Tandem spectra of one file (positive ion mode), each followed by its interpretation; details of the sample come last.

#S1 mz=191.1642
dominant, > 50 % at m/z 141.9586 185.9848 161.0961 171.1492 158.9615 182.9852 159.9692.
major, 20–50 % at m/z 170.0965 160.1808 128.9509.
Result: Ion formula probably C10H23O3+. A better scan would help confirm this. Some main peaks are unassigned, so the spectrum may be mixed.

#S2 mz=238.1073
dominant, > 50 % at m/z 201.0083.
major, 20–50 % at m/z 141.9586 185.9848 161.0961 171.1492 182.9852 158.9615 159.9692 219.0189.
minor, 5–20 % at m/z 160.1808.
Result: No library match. No formula scored well.

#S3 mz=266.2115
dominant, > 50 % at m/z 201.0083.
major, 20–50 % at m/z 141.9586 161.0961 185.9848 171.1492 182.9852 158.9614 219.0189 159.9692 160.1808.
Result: Ion formula C16H28NO2+; adduct and structure open. A better scan would help confirm this. Some main peaks are unassigned, so the spectrum may be mixed.

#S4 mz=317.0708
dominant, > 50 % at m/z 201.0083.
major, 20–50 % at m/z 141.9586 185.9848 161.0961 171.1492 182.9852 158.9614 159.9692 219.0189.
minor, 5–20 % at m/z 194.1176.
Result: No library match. No formula scored well.

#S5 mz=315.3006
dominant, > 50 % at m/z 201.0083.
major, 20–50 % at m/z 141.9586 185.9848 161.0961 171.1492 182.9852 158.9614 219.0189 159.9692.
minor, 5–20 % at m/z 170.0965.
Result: Ion formula C18H39N2O2+; adduct and structure open. A better scan would help confirm this. Some main peaks are unassigned, so the spectrum may be mixed.

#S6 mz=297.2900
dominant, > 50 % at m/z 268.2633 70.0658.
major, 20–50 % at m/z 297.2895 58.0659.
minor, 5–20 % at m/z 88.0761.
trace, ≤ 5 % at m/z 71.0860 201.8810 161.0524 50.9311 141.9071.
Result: Ion formula C18H37N2O+; adduct and structure open. CE 30.

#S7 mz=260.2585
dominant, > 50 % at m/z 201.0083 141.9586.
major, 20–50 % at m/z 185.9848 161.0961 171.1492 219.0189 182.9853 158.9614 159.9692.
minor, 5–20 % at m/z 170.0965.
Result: Ion formula probably C15H34NO2+. Some main peaks are unassigned, so the spectrum may be mixed.

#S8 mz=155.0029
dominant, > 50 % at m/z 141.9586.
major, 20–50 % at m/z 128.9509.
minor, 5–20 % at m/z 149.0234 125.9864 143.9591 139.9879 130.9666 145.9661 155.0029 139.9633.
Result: Reads as inorganic or metal-containing ion. (p = 0.80).

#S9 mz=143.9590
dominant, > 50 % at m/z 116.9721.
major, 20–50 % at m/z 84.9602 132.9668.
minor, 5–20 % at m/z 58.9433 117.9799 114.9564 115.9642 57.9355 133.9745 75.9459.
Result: Reads as inorganic or metal-containing ion. (p = 0.80). CE 30.

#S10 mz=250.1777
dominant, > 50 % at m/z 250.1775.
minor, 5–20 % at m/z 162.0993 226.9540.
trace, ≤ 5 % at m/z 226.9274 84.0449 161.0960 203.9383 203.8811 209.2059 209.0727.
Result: Ion formula C13H25NNaO2+; adduct and structure open. This ion alone may not settle the call. CE 30.

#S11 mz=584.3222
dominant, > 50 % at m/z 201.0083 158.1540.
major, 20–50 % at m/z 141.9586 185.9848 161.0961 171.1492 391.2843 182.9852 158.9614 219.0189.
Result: Ion formula probably C33H46NO8+. A better scan would help confirm this. Some main peaks are unassigned, so the spectrum may be mixed.

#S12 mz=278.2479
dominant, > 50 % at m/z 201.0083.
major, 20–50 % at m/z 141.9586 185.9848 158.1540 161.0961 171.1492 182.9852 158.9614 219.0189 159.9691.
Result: Ion formula C18H32NO+; adduct and structure open. A better scan would help confirm this. Some main peaks are unassigned, so the spectrum may be mixed.

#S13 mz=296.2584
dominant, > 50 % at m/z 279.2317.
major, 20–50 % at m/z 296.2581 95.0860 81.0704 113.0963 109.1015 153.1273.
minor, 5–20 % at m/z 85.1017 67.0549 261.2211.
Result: Ion formula C18H34NO2+; adduct and structure open. (p = 1.00). CE 30.
Peaks:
296.2581 = C18H34NO2+ precursor
261.2211 = C18H29O+ (loss of H2O + NH3)
153.1273 = C10H17O+
113.0963 = C7H13O+
109.1015 = C8H13+
95.0860 = C7H11+
85.1017 = C6H13+
81.0704 = C6H9+
67.0549 = C5H7+

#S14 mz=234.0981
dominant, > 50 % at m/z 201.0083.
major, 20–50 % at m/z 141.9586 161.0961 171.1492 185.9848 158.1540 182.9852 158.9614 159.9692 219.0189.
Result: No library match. No formula scored well.

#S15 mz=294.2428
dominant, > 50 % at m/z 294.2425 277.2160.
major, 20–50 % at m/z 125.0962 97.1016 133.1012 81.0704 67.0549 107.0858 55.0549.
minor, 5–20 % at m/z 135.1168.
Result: Ion formula C18H32NO2+; adduct and structure open. (p = 1.00). CE 30.
Peaks:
294.2425 = C18H32NO2+ precursor
135.1168 = C10H15+
133.1012 = C10H13+
125.0962 = C8H13O+
107.0858 = C8H11+
97.1016 = C7H13+
81.0704 = C6H9+
67.0549 = C5H7+
55.0549 = C4H7+

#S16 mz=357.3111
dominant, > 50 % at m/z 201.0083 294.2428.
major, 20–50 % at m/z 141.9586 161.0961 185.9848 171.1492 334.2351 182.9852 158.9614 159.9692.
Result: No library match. No formula scored well.

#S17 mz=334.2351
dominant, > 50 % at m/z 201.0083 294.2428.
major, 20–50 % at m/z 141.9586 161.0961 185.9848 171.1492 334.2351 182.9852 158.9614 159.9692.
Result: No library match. No formula scored well.

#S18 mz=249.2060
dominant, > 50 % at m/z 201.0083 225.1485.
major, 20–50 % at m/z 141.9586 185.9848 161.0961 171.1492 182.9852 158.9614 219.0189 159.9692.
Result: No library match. No formula scored well.

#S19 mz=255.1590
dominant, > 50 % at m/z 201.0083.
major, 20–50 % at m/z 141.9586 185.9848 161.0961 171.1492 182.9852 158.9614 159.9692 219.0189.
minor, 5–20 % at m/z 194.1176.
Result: Ion formula C14H23O4+; adduct and structure open. A better scan would help confirm this. Some main peaks are unassigned, so the spectrum may be mixed.

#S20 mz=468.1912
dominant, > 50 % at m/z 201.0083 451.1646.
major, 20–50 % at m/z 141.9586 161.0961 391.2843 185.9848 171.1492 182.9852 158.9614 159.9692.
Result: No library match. No formula scored well.

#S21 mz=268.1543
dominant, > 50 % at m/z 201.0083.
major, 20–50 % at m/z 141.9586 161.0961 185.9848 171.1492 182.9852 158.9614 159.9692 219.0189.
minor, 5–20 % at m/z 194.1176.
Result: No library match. No formula scored well.

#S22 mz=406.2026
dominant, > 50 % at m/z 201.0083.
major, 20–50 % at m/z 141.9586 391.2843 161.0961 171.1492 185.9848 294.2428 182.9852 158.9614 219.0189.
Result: Ion formula C26H24N5+; adduct and structure open. A better scan would help confirm this. Some main peaks are unassigned, so the spectrum may be mixed.

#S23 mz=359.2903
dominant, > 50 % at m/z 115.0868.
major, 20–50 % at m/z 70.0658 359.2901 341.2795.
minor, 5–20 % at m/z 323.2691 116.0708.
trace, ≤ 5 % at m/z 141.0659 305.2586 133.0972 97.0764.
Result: Likely 3-hydroxytetradecanoyl ornithine, CCCCCCCCCCCC(O)CC(=O)NC(CCCN)C(=O)O or a close isomer (C19H38N2O4, [M+H]+). (p = 0.81). CE 30.
Possible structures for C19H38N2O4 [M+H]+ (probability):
3-hydroxytetradecanoyl ornithine, CCCCCCCCCCCC(O)CC(=O)NC(CCCN)C(=O)O 81%
something else 19%
Peaks:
359.2901 = C19H39N2O4+ precursor
141.0659 = C6H9N2O2+
116.0708 = C5H10NO2+
115.0868 = C5H11N2O+
70.0658 = C4H8N+

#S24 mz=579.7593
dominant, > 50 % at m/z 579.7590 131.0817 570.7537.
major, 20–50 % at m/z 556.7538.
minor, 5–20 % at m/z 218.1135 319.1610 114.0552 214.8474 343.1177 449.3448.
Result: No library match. No formula scored well. Small ions: 131.0817 C5H11N2O2+, 114.0552 C5H8NO2+. CE 30.

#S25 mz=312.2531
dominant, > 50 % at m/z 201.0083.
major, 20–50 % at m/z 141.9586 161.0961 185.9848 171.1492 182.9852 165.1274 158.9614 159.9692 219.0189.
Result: Ion formula C18H34NO3+; adduct and structure open. A better scan would help confirm this. Some main peaks are unassigned, so the spectrum may be mixed.

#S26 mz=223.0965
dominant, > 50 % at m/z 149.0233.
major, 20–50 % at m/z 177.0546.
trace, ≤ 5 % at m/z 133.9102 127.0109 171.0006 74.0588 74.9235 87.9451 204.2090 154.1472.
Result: [M+H]+ of C12H14O4, probably Diethyl phthalate, CCOC(=O)c1ccccc1C(=O)OCC. (p = 0.85). CE 30.
Possible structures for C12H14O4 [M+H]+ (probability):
Diethyl phthalate, CCOC(=O)c1ccccc1C(=O)OCC 85%
something else 15%
Peaks:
177.0546 = C10H9O3+ (loss of C2H6O)
149.0233 = C8H5O3+ (loss of C4H10O)

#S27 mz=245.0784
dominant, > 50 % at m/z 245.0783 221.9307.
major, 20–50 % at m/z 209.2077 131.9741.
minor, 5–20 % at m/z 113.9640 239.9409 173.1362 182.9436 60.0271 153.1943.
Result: Ion formula probably C12H14NaO4+. This ion alone may not settle the call. Some main peaks are unassigned, so the spectrum may be mixed. CE 30.

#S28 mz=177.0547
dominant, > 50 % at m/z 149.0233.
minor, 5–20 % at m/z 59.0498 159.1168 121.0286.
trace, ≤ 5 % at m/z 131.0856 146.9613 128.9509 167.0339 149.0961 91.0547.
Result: Ion formula probably C10H9O3+. May be an in-source fragment. (p = 0.87). CE 30.
Peaks:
149.0233 = C8H5O3+ (loss of C2H4)
121.0286 = C7H5O2+ (loss of C3H4O)

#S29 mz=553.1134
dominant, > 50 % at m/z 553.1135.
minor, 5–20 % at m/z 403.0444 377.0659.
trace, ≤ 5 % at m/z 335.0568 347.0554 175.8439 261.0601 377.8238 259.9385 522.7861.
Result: Ion formula probably C31H21O10+. CE 30.

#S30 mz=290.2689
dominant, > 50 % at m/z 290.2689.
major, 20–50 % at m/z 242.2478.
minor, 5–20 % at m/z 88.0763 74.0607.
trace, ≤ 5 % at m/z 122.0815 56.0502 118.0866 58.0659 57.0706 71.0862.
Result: Likely formula C16H35NO3 ([M+H]+, ion C16H36NO3+). (p = 0.90). CE 30.
Possible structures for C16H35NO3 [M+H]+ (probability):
N,N-bis(2-hydroxyethyl)dodecan-1-amine oxide, CCCCCCCCCCCC[N+]([O-])(CCO)CCO 49%
something else 51%
Peaks:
290.2689 = C16H36NO3+ precursor
242.2478 = C15H32NO+ (loss of CH4O2)
122.0815 = C4H12NO3+
118.0866 = C5H12NO2+
88.0763 = C4H10NO+
74.0607 = C3H8NO+
71.0862 = C5H11+
58.0659 = C3H8N+
57.0706 = C4H9+
56.0502 = C3H6N+

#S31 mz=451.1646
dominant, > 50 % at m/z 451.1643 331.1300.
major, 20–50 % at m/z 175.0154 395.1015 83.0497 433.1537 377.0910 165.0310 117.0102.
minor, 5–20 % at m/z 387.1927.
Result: Ion formula probably C19H33O8P2+. CE 30.

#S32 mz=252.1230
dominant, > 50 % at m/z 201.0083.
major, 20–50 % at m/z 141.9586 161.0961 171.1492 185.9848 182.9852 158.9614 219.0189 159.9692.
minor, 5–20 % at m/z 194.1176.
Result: Ion formula C13H18NO4+; adduct and structure open. A better scan would help confirm this. Some main peaks are unassigned, so the spectrum may be mixed.

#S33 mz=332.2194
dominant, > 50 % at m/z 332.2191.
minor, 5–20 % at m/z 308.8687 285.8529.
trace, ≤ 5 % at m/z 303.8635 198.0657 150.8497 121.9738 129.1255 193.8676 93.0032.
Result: Ion formula C18H31NNaO3+; adduct and structure open. This ion alone may not settle the call. CE 30.

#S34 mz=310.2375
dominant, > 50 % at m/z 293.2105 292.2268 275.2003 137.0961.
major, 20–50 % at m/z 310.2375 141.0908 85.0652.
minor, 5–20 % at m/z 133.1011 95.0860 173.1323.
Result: Ion formula C18H32NO3+; adduct and structure open. CE 30.
